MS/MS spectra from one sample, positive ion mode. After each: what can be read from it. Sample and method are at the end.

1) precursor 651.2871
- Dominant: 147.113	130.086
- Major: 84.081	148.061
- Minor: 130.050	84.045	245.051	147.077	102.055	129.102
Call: Low-mass fragments fit 147.113 C6H15N2O2+, 147.077 C5H11N2O3+, 130.086 C6H12NO2+, 130.050 C5H8NO3+, 129.102 C6H13N2O+, 102.055 C4H8NO2+, 84.081 C5H10N+, 84.045 C4H6NO+. Commonly read as 84.081 (lysine or pipecolate immonium), though other structures fit. Ranked ion formulas (unconfirmed): C30H43N4O12+ (score 0.11, explains 98%). RT = 0.3 min

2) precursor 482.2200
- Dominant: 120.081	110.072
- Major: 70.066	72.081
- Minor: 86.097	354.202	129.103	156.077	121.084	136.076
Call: Ion formula probably C19H33N5NaO8+. Another ion of the same compound would help confirm this. Estimated probability 0.56. RT = 1.1 min.
Peak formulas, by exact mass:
156.077 = C6H10N3O2+
136.076 = C8H10NO+
129.103 = C6H13N2O+
120.081 = C8H10N+
110.072 = C5H8N3+
86.097 = C5H12N+
72.081 = C4H10N+
70.066 = C4H8N+

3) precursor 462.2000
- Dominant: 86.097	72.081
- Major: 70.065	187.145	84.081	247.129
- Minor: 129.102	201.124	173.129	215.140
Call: Low-mass fragments fit 173.129 C8H17N2O2+, 129.102 C6H13N2O+, 86.097 C5H12N+, 84.081 C5H10N+, 72.081 C4H10N+, 70.065 C4H8N+. Commonly read as 86.097 (leucine or isoleucine immonium), 84.081 (lysine or pipecolate immonium), 70.065 (proline immonium), though other structures fit. RT = 1.6 min

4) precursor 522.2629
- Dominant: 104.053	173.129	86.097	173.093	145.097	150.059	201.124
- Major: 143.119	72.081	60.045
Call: Low-mass fragments fit 173.129 C8H17N2O2+, 173.093 C7H13N2O3+, 145.097 C6H13N2O2+, 143.119 C7H15N2O+, 86.097 C5H12N+, 72.081 C4H10N+, 60.045 C2H6NO+. Commonly read as 86.097 (leucine or isoleucine immonium), though other structures fit. Ranked ion formulas (unconfirmed): C26H40N3O6S+ (score 0.27, explains 100%). RT = 1.7 min

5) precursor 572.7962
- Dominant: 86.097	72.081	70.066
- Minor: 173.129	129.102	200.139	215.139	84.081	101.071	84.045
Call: Low-mass fragments fit 173.129 C8H17N2O2+, 129.102 C6H13N2O+, 101.071 C4H9N2O+, 86.097 C5H12N+, 84.081 C5H10N+, 84.045 C4H6NO+, 72.081 C4H10N+, 70.066 C4H8N+. Commonly read as 86.097 (leucine or isoleucine immonium), 84.081 (lysine or pipecolate immonium), 84.045 (glutamate or glutamine fragment), though other structures fit. RT = 2.4 min

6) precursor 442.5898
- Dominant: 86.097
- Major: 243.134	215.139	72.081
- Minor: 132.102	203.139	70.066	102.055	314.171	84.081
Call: Low-mass fragments fit 132.102 C6H14NO2+, 102.055 C4H8NO2+, 86.097 C5H12N+, 84.081 C5H10N+, 72.081 C4H10N+, 70.066 C4H8N+. Commonly read as 86.097 (leucine or isoleucine immonium), though other structures fit. RT = 2.6 min

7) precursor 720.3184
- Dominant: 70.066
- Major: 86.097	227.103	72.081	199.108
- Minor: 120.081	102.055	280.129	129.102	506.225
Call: Low-mass fragments fit 129.102 C6H13N2O+, 120.081 C8H10N+, 102.055 C4H8NO2+, 86.097 C5H12N+, 72.081 C4H10N+, 70.066 C4H8N+. Commonly read as 86.097 (leucine or isoleucine immonium), 70.066 (proline immonium), though other structures fit. Ranked ion formulas (unconfirmed): C31H50N3O16+ (score 0.13, explains 97%). RT = 2.7 min

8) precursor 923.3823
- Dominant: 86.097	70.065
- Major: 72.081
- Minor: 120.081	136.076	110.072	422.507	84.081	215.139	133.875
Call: Low-mass fragments fit 136.076 C8H10NO+, 120.081 C8H10N+, 110.072 C5H8N3+, 86.097 C5H12N+, 84.081 C5H10N+, 72.081 C4H10N+, 70.065 C4H8N+. Commonly read as 120.081 (phenylalanine immonium), 86.097 (leucine or isoleucine immonium), 70.065 (proline immonium), though other structures fit. RT = 3.3 min

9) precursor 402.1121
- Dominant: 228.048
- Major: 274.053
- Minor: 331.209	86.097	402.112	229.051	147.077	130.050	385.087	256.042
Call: Low-mass fragments fit 147.077 C5H11N2O3+, 130.050 C5H8NO3+, 86.097 C5H12N+. Ranked ion formulas (unconfirmed): C13H21N3NaO10+ (score 0.30, explains 83%). RT = 3.9 min

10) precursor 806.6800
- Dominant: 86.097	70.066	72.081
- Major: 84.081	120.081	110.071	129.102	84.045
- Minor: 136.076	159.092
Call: Low-mass fragments fit 159.092 C10H11N2+, 136.076 C8H10NO+, 129.102 C6H13N2O+, 120.081 C8H10N+, 110.071 C5H8N3+, 86.097 C5H12N+, 84.081 C5H10N+, 84.045 C4H6NO+, 72.081 C4H10N+, 70.066 C4H8N+. Commonly read as 136.076 (tyrosine immonium), 120.081 (phenylalanine immonium), 110.071 (histidine immonium), though other structures fit. RT = 4.8 min

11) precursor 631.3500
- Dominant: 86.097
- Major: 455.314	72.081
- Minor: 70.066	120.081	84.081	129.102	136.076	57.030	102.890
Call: Low-mass fragments fit 136.076 C8H10NO+, 120.081 C8H10N+, 86.097 C5H12N+, 84.081 C5H10N+, 72.081 C4H10N+, 70.066 C4H8N+. Commonly read as 120.081 (phenylalanine immonium), 86.097 (leucine or isoleucine immonium), 70.066 (proline immonium), though other structures fit. RT = 5.0 min

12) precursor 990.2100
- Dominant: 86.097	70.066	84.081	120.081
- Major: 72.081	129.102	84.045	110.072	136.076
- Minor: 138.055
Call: Low-mass fragments fit 138.055 C7H8NO2+, 136.076 C8H10NO+, 129.102 C6H13N2O+, 120.081 C8H10N+, 110.072 C5H8N3+, 86.097 C5H12N+, 84.081 C5H10N+, 84.045 C4H6NO+, 72.081 C4H10N+, 70.066 C4H8N+. Commonly read as 136.076 (tyrosine immonium), 120.081 (phenylalanine immonium), 110.072 (histidine immonium), though other structures fit. RT = 5.2 min

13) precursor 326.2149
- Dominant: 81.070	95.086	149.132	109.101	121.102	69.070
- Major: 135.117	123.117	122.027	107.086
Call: [M+H]+ of C18H31NO2S, probably S-farnesylcysteine, CC(C)=CCCC(C)=CCCC(C)=CCSCC(N)C(=O)O. Likely class: Prenol lipids. Estimated probability 0.70. RT = 5.3 min.
Peak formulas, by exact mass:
149.132 = C11H17+ (loss of C7H15NO2S)
135.117 = C10H15+ (loss of C8H17NO2S)
123.117 = C9H15+ from *C=C(C)CCC=C(C)C
122.027 = C3H8NO2S+
121.102 = C9H13+
109.101 = C8H13+
107.086 = C8H11+
95.086 = C7H11+
81.070 = C6H9+
69.070 = C5H9+ from *CC=C(C)C
Possible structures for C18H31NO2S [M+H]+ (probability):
S-farnesylcysteine, CC(C)=CCCC(C)=CCCC(C)=CCSCC(N)C(=O)O, p=70%
CC(C)=CCCC(C)=CCCC(C)=CCNC(CS)C(=O)O, p=8%
other, p=22%

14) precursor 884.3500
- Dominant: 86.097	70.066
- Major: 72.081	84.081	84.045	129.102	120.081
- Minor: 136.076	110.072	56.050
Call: Low-mass fragments fit 136.076 C8H10NO+, 129.102 C6H13N2O+, 120.081 C8H10N+, 86.097 C5H12N+, 84.081 C5H10N+, 84.045 C4H6NO+, 72.081 C4H10N+, 70.066 C4H8N+, 56.050 C3H6N+. Commonly read as 136.076 (tyrosine immonium), 120.081 (phenylalanine immonium), 86.097 (leucine or isoleucine immonium), though other structures fit. RT = 5.3 min

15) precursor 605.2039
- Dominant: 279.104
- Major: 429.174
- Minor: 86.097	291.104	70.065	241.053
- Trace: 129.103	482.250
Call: Low-mass fragments fit 86.097 C5H12N+, 70.065 C4H8N+. Commonly read as 86.097 (leucine or isoleucine immonium), though other structures fit. RT = 5.3 min

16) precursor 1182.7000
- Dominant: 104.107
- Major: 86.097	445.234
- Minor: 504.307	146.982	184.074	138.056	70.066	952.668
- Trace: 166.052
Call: Low-mass fragments fit 138.056 C7H8NO2+, 104.107 C5H14NO+, 86.097 C5H12N+, 70.066 C4H8N+. Commonly read as 104.107 (choline), though other structures fit. RT = 5.9 min

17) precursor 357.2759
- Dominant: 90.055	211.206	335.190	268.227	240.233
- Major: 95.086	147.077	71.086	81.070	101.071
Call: Likely formula C19H36N2O4 ([M+H]+, ion C19H37N2O4+). This scan alone may not settle the call. Estimated probability 0.77. RT = 6.3 min.
Peak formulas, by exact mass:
268.227 = C16H30NO2+ (loss of C3H7NO2)
240.233 = C15H30NO+ (loss of C4H7NO3)
211.206 = C14H27O+ (loss of C5H10N2O3)
147.077 = C5H11N2O3+
101.071 = C4H9N2O+
95.086 = C7H11+
90.055 = C3H8NO2+
81.070 = C6H9+
71.086 = C5H11+
Possible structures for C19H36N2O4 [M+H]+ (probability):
CCCCCCCCCCCCCC(=O)NCC(=O)NC(C)C(=O)O (in silico), p=10%
CCCCCCCCCCCCCC(=O)NC(C)C(=O)NCC(=O)O (in silico), p=7%
other, p=83%

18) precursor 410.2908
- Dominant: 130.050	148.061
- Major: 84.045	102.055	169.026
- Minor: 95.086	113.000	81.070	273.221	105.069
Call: Likely formula C23H39NO5 ([M+H]+, ion C23H40NO5+). Likely class: Carboxylic acids and derivatives. Estimated probability 0.95. RT = 6.7 min.
Peak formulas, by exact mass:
273.221 = C19H29O+ (loss of C4H11NO4)
148.061 = C5H10NO4+
130.050 = C5H8NO3+
105.069 = C8H9+
102.055 = C4H8NO2+
95.086 = C7H11+
84.045 = C4H6NO+
81.070 = C6H9+

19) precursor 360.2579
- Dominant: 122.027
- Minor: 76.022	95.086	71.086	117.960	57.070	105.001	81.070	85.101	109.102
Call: [M+H]+ of C19H37NO3S; a weak lead is N-palmitoyl-cysteine, CCCCCCCCCCCCCCCC(=O)NC(CS)C(=O)O or something close to it. Estimated probability 0.69. RT = 7.7 min.
Peak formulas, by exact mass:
122.027 = C3H8NO2S+
109.102 = C8H13+
105.001 = C3H5O2S+
95.086 = C7H11+
85.101 = C6H13+
81.070 = C6H9+
76.022 = C2H6NS+
71.086 = C5H11+
57.070 = C4H9+
Possible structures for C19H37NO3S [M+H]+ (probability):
N-palmitoyl-cysteine, CCCCCCCCCCCCCCCC(=O)NC(CS)C(=O)O, p=69%
other, p=31%

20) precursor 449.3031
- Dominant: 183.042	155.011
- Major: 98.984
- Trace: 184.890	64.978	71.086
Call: Ranked ion formulas (unconfirmed): C23H46O6P+ (score 0.59, explains 87%). Top candidate: [M+H]+ of C23H45O6P. Under C23H46O6P+: assigned ions: 183.042 C5H12O5P+, 155.011 C3H8O5P+, 98.984 H4O4P+. RT = 11.8 min

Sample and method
Sample origin: Mus musculus
Acquired on: Q Exactive
Extract: methanol-water (1:1)
Method: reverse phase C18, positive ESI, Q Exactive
Study: ABX 3D Mouse Plates 1-16
